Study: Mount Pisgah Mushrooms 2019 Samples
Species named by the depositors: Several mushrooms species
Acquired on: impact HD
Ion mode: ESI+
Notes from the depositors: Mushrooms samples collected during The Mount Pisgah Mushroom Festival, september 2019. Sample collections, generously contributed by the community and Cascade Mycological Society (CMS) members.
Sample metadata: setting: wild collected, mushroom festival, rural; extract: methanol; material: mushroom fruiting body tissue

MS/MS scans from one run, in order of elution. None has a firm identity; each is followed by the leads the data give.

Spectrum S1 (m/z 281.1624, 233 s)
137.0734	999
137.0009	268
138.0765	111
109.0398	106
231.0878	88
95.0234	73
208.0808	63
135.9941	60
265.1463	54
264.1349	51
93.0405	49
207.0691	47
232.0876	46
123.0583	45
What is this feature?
Fragments with one fitting formula: 109.0398 C5H5N2O+, 95.0234 C4H3N2O+.

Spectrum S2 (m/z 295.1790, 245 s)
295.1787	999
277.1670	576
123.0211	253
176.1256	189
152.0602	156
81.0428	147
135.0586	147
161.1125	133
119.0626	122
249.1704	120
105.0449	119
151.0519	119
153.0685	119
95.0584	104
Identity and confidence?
Neutral losses: H2O to 277.1670. Fragments with one fitting formula: 105.0449 C6H5N2+.

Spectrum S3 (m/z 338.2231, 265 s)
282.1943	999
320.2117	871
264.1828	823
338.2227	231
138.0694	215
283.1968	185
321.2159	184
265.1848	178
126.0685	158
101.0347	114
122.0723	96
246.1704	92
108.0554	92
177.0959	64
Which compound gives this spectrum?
Neutral losses: H2O to 320.2117. Fragments with one fitting formula: 108.0554 C5H6N3+, 101.0347 C3H5N2O2+.
